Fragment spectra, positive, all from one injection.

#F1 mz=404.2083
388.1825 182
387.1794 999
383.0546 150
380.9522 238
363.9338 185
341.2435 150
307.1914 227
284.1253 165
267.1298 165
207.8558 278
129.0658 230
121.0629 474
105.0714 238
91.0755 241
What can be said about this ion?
Losses from the precursor: NH3 to 387.1794. Fragments with one fitting formula: 91.0755 C4H11O2+. Observed at 4.7 min.

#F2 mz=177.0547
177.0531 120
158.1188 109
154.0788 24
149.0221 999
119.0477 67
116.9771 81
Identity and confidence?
Tentative composition C10H9O3+. Possibly formed in the source. Confidence 0.80. Observed at 4.6 min.
Assigned peaks: 177.0531 C10H9O3+ (precursor); 149.0221 C8H5O3+ (loss of C2H4)

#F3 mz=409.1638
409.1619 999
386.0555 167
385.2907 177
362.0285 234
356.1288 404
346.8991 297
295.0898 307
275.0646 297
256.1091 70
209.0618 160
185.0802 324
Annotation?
Tentative composition C22H26NaO6+. This ion alone may not settle the call. Observed at 4.8 min.

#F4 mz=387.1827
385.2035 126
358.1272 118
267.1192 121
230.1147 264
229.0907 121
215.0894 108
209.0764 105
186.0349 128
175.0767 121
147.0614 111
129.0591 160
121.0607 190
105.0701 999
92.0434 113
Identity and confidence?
Tentatively Cc1ccc(C2OC3COC(c4ccc(C)cc4)OC3C(C(O)CO)O2)cc1 (C22H26O6, [M+H]+). Observed at 4.7 min.

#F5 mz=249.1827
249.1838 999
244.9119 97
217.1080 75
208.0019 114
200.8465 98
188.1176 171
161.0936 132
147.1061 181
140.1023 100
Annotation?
Tentative composition C14H26NaO2+. This ion alone may not settle the call. Observed at 5.1 min.

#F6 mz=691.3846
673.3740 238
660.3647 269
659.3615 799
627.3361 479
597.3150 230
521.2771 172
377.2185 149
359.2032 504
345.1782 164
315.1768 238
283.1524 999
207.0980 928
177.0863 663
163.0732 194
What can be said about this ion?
C42H51N4O5+; most likely C42H50N4O5 as [M+H]+. No structure assigned. A better scan would help confirm this. Confidence 0.75. Observed at 4.8 min.
Assigned peaks: 673.3740 C42H49N4O4+ (loss of H2O); 659.3615 C41H47N4O4+ (loss of CH4O); 627.3361 C40H43N4O3+ (loss of C2H8O2); 597.3150 C36H43N3O5+•; 377.2185 C19H29N4O4+; 345.1782 C19H25N2O4+; 315.1768 C14H25N3O5+•; 207.0980 C7H15N2O5+; 177.0863 C6H13N2O4+; 163.0732 C8H9N3O+•
Candidates for C42H50N4O5 [M+H]+, with the chance of each: CCC12CC3CC4(CN5CCC67C(=C(C(=O)OC)CC8(CCOC48)C56)Nc4ccccc47)CN4c5ccccc5C5(CCN(CC(O)C1O)C25)C34 (21%); none of these (79%)

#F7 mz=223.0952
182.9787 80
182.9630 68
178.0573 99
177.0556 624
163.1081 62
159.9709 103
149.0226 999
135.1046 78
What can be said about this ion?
[M+H]+ of C12H14O4, probably Diethyl phthalate, CCOC(=O)c1ccccc1C(=O)OCC. Confidence 0.78. Observed at 4.6 min.
Assigned peaks: 177.0556 C10H9O3+ (loss of C2H6O); 149.0226 C8H5O3+ (loss of C4H10O)
Candidates for C12H14O4 [M+H]+, with the chance of each: Diethyl phthalate, CCOC(=O)c1ccccc1C(=O)OCC (78%); 3,3-diethoxy-2-benzofuran-1-one, CCOC1(OCC)OC(=O)c2ccccc21 (7%); none of these (15%)

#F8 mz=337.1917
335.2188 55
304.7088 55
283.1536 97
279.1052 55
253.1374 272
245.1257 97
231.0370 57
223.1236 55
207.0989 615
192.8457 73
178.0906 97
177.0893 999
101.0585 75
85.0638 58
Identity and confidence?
Tentative composition C21H25N2O2+. Observed at 5.2 min.

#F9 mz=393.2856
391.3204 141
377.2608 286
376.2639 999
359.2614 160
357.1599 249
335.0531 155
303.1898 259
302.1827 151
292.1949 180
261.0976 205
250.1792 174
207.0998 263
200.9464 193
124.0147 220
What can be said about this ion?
The ion is C21H37N4O3+. A better scan would help confirm this. Some main peaks are unassigned, so the spectrum may be mixed. Observed at 5.0 min.

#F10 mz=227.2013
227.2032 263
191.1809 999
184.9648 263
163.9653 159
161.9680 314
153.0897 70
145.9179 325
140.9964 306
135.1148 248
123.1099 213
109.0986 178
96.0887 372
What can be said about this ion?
Tentative composition C14H27O2+. Some main peaks are unassigned, so the spectrum may be mixed. Observed at 5.1 min.

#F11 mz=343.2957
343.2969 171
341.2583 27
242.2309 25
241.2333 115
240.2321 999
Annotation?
The ion is C19H39N2O3+. A better scan would help confirm this. Confidence 0.97. Observed at 4.7 min.
Assigned peaks: 343.2969 C19H39N2O3+ (precursor); 240.2321 C15H30NO+ (loss of C4H9NO2)

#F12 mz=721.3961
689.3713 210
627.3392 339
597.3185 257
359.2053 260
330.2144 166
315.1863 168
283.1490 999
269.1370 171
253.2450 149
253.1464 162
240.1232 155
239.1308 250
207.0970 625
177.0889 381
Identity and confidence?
Tentative composition C43H53N4O6+. Confidence 0.54. Observed at 4.9 min.
Assigned peaks: 689.3713 C42H49N4O5+ (loss of CH4O); 627.3392 C38H47N2O6+ (loss of C5H6N2); 597.3185 C38H45O6+ (loss of C5H8N4); 315.1863 C22H23N2+; 283.1490 C22H19+; 269.1370 C14H21O5+; 253.1464 C17H19NO+•; 240.1232 C12H18NO4+; 239.1308 C16H17NO+•; 207.0970 C7H15N2O5+; 177.0889 C9H11N3O+•

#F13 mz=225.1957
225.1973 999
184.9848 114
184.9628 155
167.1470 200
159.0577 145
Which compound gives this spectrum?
Tentative composition C13H25N2O+. A better scan would help confirm this. Observed at 4.5 min.

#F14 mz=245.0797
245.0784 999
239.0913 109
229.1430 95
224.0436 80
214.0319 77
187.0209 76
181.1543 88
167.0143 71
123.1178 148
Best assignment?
Tentative composition C12H14NaO4+. A better scan would help confirm this. Observed at 4.6 min.

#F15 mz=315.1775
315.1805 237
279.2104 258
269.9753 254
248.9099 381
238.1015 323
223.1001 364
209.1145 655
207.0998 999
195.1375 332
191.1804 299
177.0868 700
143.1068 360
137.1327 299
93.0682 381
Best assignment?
Tentative composition C12H23N6O4+. A better scan would help confirm this. Confidence 0.77. Observed at 5.0 min.
Assigned peaks: 315.1805 C12H23N6O4+ (precursor); 209.1145 C8H13N6O+ (loss of C4H10O3); 207.0998 C10H13N3O2+•; 195.1375 C10H17N3O+•; 177.0868 C6H13N2O4+ (loss of C6H10N4); 143.1068 C8H15O2+ (loss of C4H8N6O2)
Candidates for C12H22N6O4 [M+H]+, with the chance of each: COCNc1nc(NCC(C)=O)nc(N(COC)COC)n1 (33%); none of these (67%)

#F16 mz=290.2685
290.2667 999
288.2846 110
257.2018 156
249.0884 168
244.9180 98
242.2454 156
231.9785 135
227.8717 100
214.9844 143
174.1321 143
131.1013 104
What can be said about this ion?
Tentative composition C16H36NO3+. A better scan would help confirm this. Observed at 4.7 min.

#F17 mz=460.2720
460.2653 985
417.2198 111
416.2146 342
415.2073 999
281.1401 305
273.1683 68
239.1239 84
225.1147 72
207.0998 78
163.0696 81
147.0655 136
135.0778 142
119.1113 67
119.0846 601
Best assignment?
No annotation. Observed at 5.2 min.

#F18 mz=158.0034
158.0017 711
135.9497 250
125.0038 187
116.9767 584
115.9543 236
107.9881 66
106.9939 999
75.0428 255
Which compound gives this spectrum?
Likely inorganic or metal-containing ion. A better scan would help confirm this. Confidence 0.62. Observed at 5.1 min.

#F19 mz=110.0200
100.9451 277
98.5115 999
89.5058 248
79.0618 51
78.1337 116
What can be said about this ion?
Likely magnesium adduct ion: MgC2H7O2Na+. A better scan would help confirm this. Confidence 0.77. Observed at 4.9 min.

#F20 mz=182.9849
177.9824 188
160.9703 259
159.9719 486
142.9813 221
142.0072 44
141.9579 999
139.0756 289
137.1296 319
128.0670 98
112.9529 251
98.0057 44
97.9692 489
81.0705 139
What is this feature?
Likely inorganic or metal-containing ion. A better scan would help confirm this. Confidence 0.77. Observed at 4.8 min.

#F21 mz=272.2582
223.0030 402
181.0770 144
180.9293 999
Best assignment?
The ion is C16H34NO2+. Some main peaks are unassigned, so the spectrum may be mixed. Observed at 4.7 min.

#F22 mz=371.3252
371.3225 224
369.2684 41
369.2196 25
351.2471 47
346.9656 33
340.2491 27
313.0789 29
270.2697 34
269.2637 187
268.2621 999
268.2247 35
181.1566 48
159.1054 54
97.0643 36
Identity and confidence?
Tentative composition C21H43N2O3+. A better scan would help confirm this. Confidence 0.69. Observed at 5.4 min.
Assigned peaks: 371.3225 C21H43N2O3+ (precursor); 268.2621 C17H34NO+ (loss of C4H9NO2)

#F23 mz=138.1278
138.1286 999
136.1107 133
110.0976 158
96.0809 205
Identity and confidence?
The ion is C9H16N+. A better scan would help confirm this. Observed at 4.6 min.

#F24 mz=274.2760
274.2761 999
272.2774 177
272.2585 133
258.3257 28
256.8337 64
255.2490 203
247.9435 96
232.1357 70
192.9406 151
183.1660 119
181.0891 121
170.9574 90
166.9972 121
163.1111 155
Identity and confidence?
Tentative composition C16H36NO2+. A better scan would help confirm this. Observed at 4.7 min.

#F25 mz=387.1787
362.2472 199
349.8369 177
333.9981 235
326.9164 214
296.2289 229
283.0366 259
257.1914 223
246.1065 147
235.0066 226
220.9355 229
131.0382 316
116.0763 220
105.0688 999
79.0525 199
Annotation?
Tentative composition C22H27O6+. A better scan would help confirm this. Observed at 4.8 min.

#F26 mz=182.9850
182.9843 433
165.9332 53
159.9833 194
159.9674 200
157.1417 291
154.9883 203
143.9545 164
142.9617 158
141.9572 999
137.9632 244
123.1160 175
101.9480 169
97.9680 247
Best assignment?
Likely inorganic or metal-containing ion. A better scan would help confirm this. Confidence 0.77. Observed at 5.4 min.

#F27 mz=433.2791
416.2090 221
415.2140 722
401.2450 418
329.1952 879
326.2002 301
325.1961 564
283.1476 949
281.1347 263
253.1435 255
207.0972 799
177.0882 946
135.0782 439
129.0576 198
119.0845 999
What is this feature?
No annotation. Observed at 5.1 min.

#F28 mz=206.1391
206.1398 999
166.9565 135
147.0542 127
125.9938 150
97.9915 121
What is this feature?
Tentative composition C9H20NO4+. A better scan would help confirm this. Observed at 5.3 min.

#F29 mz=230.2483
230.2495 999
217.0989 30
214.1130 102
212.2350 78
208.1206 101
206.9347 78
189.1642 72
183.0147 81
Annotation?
Tentative composition C14H32NO+. Observed at 4.9 min.

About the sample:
Organism: Homo sapiens
MS platform: maXis
Study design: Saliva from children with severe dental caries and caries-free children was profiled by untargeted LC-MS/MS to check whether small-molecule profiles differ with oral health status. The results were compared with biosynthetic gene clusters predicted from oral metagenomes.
Sample: clinical group: healthy, caries free; dentition stage: Primary; extract: methanol-water (4:1); material: saliva; method: C18 reverse phase, ESI positive, maXis
Dataset: Children Saliva
Tags: Saliva Childhood Caries Health
